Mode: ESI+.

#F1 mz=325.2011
    209.1163|464 [C12H17O3+]
    237.1112|999 [C13H17O4+ (C5H12O lost)]
    269.1374|164 [C14H21O5+ (C4H8 lost)]
    279.0969|53
    293.1738|68 [C17H25O4+ (CH4O lost)]
    307.0916|89
    307.1279|168
Tentative composition C18H29O5+. The call may need more than this one scan. Confidence 0.62. It comes off at 1.3 min.

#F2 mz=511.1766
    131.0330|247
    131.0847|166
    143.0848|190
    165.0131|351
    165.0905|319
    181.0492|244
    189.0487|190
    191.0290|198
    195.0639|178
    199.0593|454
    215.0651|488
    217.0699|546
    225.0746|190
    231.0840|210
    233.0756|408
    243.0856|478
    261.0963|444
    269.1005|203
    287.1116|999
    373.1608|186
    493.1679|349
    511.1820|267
Fragments with one fitting formula: 165.0905 C10H13O2+, 143.0848 C11H11+, 131.0847 C10H11+. It comes off at 1.3 min.

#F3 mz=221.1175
    130.0642|31
    137.0588|38 [C8H9O2+ (C5H8O lost)]
    158.0596|71
    161.0601|26
    161.0953|42 [C11H13O+ (C2H4O2 lost)]
    165.0540|507 [C9H9O3+ (C4H8 lost)]
    175.0860|650
    175.1106|48 [C12H15O+ (CH2O2 lost)]
    179.1060|398 [C11H15O2+ (C2H2O lost)]
    193.1213|65 [C12H17O2+ (CO lost)]
    203.0827|41
    203.1048|109
    204.0644|36
    221.1165|999 [precursor]
Tentative composition C13H17O3+. Confidence 0.70. It comes off at 1.4 min.

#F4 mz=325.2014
    209.1166|444 [C12H17O3+]
    237.1113|999 [C13H17O4+ (C5H12O lost)]
    265.1794|55 [C16H25O3+ (C2H4O2 lost)]
    269.1367|146 [C14H21O5+ (C4H8 lost)]
    293.1746|56
Ion C18H29O5+, likely [M+H]+ of C18H28O5; structure open. Confidence 0.81. It comes off at 0.5 min.

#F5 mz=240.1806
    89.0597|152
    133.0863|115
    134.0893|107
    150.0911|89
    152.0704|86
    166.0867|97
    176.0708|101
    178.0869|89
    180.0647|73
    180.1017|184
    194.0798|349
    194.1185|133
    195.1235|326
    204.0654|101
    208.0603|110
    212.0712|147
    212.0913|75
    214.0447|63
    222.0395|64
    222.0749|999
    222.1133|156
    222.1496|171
The ion is C10H26NO5+. A better scan would help confirm this. It comes off at 1.0 min.

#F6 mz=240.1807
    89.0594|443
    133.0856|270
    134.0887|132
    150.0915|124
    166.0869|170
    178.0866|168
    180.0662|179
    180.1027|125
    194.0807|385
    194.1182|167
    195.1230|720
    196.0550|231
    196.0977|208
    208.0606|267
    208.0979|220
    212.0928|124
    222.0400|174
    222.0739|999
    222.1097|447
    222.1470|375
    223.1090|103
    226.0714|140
The ion is C10H26NO5+. A better scan would help confirm this. It comes off at 1.3 min.

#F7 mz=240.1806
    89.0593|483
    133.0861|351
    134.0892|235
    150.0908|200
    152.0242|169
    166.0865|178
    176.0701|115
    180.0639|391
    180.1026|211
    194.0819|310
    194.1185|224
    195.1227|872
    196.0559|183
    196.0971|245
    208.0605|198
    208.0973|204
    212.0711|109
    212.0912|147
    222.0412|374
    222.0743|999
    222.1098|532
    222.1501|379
The ion is C10H26NO5+. A better scan would help confirm this. It comes off at 1.2 min.

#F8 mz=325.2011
    209.1168|418 [C12H17O3+]
    237.1114|999 [C13H17O4+ (C5H12O lost)]
    269.1378|184 [C14H21O5+ (C4H8 lost)]
    293.1740|60 [C17H25O4+ (CH4O lost)]
Ion C18H29O5+, likely [M+H]+ of C18H28O5; structure open. Confidence 0.82. It comes off at 0.5 min.

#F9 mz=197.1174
    74.9108|40
    107.0844|57 [C8H11+ (C3H6O3 lost)]
    123.0796|69 [C8H11O+ (C3H6O2 lost)]
    125.0589|40 [C7H9O2+ (C4H8O lost)]
    129.8525|39
    133.1001|68 [C10H13+ (CH2O2 + H2O lost)]
    135.1161|147 [C10H15+ (CH2O3 lost)]
    137.0584|77 [C8H9O2+ (C3H8O lost)]
    137.0948|76 [C9H13O+ (C2H4O2 lost)]
    151.0753|165 [C9H11O2+ (C2H6O lost)]
    151.1108|86 [C10H15O+ (CH2O2 lost)]
    153.1383|40
    155.0856|53
    161.0956|78 [C11H13O+ (2 H2O lost)]
    169.1005|39
    179.0698|56
    179.1061|539 [C11H15O2+ (H2O lost)]
    188.7729|40
    197.1159|999 [precursor]
[M+H]+ of C11H16O3; probably Loliolide, CC1(C)CC(O)CC2(C)OC(=O)C=C12 or a near isomer. Confidence 0.80. It comes off at 0.2 min.
Possible structures for C11H16O3 [M+H]+ (probability): Loliolide, CC1(C)CC(O)CC2(C)OC(=O)C=C12: 0.45 | something else: 0.55

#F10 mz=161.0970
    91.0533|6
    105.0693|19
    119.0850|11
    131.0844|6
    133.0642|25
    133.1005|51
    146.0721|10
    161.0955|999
Mass differences fit CO to 133.1005, C2H4 to 133.0642, C2H2O to 119.0850. Fragments with one fitting formula: 133.1005 C10H13+, 119.0850 C9H11+, 105.0693 C8H9+. It comes off at 0.3 min.

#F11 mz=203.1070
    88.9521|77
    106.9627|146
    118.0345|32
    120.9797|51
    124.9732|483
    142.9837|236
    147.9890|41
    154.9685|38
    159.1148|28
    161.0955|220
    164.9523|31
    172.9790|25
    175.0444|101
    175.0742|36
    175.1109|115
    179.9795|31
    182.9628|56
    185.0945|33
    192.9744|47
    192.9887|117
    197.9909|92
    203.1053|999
The ion is C13H15O2+. A better scan would help confirm this. It comes off at 0.5 min.

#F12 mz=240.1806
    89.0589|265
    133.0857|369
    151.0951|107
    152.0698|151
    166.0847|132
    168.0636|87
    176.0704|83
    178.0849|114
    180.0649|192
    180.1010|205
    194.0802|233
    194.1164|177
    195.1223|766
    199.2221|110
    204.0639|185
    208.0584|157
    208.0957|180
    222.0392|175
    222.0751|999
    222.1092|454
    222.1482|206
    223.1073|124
Tentative composition C10H26NO5+. It comes off at 1.0 min.

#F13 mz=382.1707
    88.0757|79 [C4H10NO+]
    98.0593|83 [C5H8NO+]
    118.0863|74 [C5H12NO2+]
    126.0545|440 [C6H8NO2+]
    127.0390|75 [C6H7O3+]
    132.1015|111 [C6H14NO2+]
    138.0544|835 [C7H8NO2+]
    144.0651|509 [C6H10NO3+]
    160.0962|204 [C7H14NO3+]
    168.0650|490 [C8H10NO3+]
    174.1114|160 [C8H16NO3+]
    186.0756|999 [C8H12NO4+]
    188.1284|87
    190.1066|172 [C8H16NO4+]
    204.0860|822 [C8H14NO5+]
    204.1222|95 [C9H18NO4+]
    206.1377|122 [C9H20NO4+]
    290.1241|80
    336.1096|74
    350.1439|88 [C14H24NO9+ (CH4O lost)]
    364.1040|150
    364.1454|110
Ion C15H28NO10+, likely [M+H]+ of C15H27NO10; structure open. Confidence 0.78. It comes off at 1.0 min.
Possible structures for C15H27NO10 [M+H]+ (probability): alpha-Fucp-(1->3)-GlcpNAcOMe, COC1OC(CO)C(O)C(OC2OC(C)C(O)C(O)C2O)C1NC(C)=O: 0.10 | COC1OC(CO)C(OC2OC(C)C(O)C(O)C2O)C(O)C1NC(C)=O: 0.04 | something else: 0.86

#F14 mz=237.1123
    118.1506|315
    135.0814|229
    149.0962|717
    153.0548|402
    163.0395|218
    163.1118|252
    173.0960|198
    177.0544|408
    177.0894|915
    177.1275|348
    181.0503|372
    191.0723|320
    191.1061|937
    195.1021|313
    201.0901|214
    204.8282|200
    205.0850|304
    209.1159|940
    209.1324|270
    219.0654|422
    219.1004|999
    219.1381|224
Mass differences fit H2O to 219.1004, CO to 209.1159, CH2O2 to 191.1061, C2H4O2 to 177.0894. Candidate ion formulas, none certain: C13H17O4+ 0.86. The first would be C13H16O4 as [M+H]+. If C13H17O4+: peaks explained: 219.1004 C13H15O3+, 209.1159 C12H17O3+, 205.0850 C12H13O3+, 201.0901 C13H13O2+, 191.1061 C12H15O2+, 177.0894 C11H13O2+, 177.0544 C10H9O3+, 173.0960 C12H13O+, 163.1118 C11H15O+, 153.0548 C8H9O3+, 149.0962 C10H13O+. It comes off at 0.2 min.

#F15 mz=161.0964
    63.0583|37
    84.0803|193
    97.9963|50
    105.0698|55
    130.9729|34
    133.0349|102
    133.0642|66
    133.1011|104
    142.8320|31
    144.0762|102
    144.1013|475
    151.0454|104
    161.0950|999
Mass differences fit CO to 133.1011, C2H4 to 133.0642. Fragments with one fitting formula: 133.1011 C10H13+, 105.0698 C8H9+, 84.0803 C5H10N+. Often a marker: 84.0803 (lysine or pipecolate immonium); isomers are possible. It comes off at 0.6 min.

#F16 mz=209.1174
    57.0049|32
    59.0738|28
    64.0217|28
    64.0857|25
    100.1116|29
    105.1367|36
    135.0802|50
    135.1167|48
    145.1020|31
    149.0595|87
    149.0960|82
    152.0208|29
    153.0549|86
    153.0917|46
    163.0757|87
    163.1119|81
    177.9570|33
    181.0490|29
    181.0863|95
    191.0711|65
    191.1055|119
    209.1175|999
The ion is C12H17O3+. It comes off at 0.4 min.

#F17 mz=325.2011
    209.1166|480 [C12H17O3+]
    237.1113|999 [C13H17O4+ (C5H12O lost)]
    251.1289|58
    269.1371|132 [C14H21O5+ (C4H8 lost)]
    293.1751|88
Ion C18H29O5+, likely [M+H]+ of C18H28O5; structure open. Confidence 0.81. It comes off at 0.1 min.

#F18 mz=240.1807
    89.0592|215 [C4H9O2+]
    107.0698|55 [C4H11O3+ (piece *OCCOCCO)]
    133.0854|271
    151.0959|73 [C6H15O4+ (piece *OCCOCCOCCO)]
    177.1116|72 [C8H17O4+ (C2H9NO lost)]
    195.1221|999 [C8H19O5+ (C2H7N lost)]
    222.0749|46
Likely 3,6,9,12-Tetraoxatetradecan-1-ol, CCOCCOCCOCCOCCO (C10H22O5, [M+NH4]+). Likely class: Organooxygen compounds. Confidence 0.72. It comes off at 1.5 min.
Possible structures for C10H22O5 [M+NH4]+ (probability): 3,6,9,12-Tetraoxatetradecan-1-ol, CCOCCOCCOCCOCCO: 0.72 | something else: 0.28

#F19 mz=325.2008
    209.1165|500 [C12H17O3+]
    237.1114|999 [C13H17O4+ (C5H12O lost)]
    269.1375|170 [C14H21O5+ (C4H8 lost)]
    293.1740|57 [C17H25O4+ (CH4O lost)]
Ion C18H29O5+, likely [M+H]+ of C18H28O5; structure open. Confidence 0.83. It comes off at 0.8 min.

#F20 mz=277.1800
    71.9706|22
    109.0556|23
    159.1166|35 [C12H15+]
    161.0951|31 [C11H13O+]
    163.0752|23 [C10H11O2+]
    165.0543|48 [C9H9O3+]
    183.1172|24
    189.0906|24 [C12H13O2+ (C5H12O lost)]
    191.1043|21
    193.1209|36 [C12H17O2+ (C5H8O lost)]
    201.1283|21
    203.1061|56 [C13H15O2+ (C4H10O lost)]
    217.0858|41
    217.1224|41
    221.1161|281 [C13H17O3+ (C4H8 lost)]
    231.0626|21
    231.1376|45 [C15H19O2+ (C2H6O lost)]
    235.1685|414 [C15H23O2+ (C2H2O lost)]
    248.0924|22
    259.0950|30
    259.1339|34
    277.1793|999 [precursor]
Ion C17H25O3+, likely [M+H]+ of C17H24O3; structure open. Confidence 0.73. It comes off at 0.1 min.

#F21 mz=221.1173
    130.0649|29
    137.0593|27 [C8H9O2+ (C5H8O lost)]
    158.0596|51
    161.0959|48 [C11H13O+ (C2H4O2 lost)]
    165.0542|547 [C9H9O3+ (C4H8 lost)]
    175.0862|537
    175.1087|55
    179.1062|437 [C11H15O2+ (C2H2O lost)]
    193.0842|27 [C11H13O3+ (C2H4 lost)]
    193.1217|57 [C12H17O2+ (CO lost)]
    203.0829|41
    203.1049|105 [C13H15O2+ (H2O lost)]
    204.0646|34
    221.1174|999 [precursor]
Tentative composition C13H17O3+. Confidence 0.70. It comes off at 1.3 min.

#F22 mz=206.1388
    74.0595|64 [C3H8NO+]
    88.0752|18 [C4H10NO+]
    97.0642|60 [C6H9O+]
    98.0595|24 [C5H8NO+]
    99.0435|189 [C5H7O2+]
    112.0753|20 [C6H10NO+ (C3H10O3 lost)]
    113.0589|24 [C6H9O2+ (C3H11NO2 lost)]
    115.0750|17 [C6H11O2+ (C3H9NO2 lost)]
    118.0857|336 [C5H12NO2+ (C4H8O2 lost)]
    126.0908|15 [C7H12NO+ (C2H8O3 lost)]
    132.1013|126 [C6H14NO2+ (C3H6O2 lost)]
    142.0848|27 [C7H12NO2+ (C2H8O2 lost)]
    143.0701|14 [C7H11O3+ (C2H9NO lost)]
    146.0594|38
    156.1008|20 [C8H14NO2+ (CH6O2 lost)]
    174.1117|97 [C8H16NO3+ (CH4O lost)]
    178.0496|14
    178.0845|27
    188.0699|15
    188.1066|16
    206.1380|999 [precursor]
Ion C9H20NO4+, likely [M+H]+ of C9H19NO4; structure open. Confidence 0.78. It comes off at 1.1 min.

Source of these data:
Source given for the study: environmental samples
Mass spectrometer: LTQ Orbitrap Elite
Run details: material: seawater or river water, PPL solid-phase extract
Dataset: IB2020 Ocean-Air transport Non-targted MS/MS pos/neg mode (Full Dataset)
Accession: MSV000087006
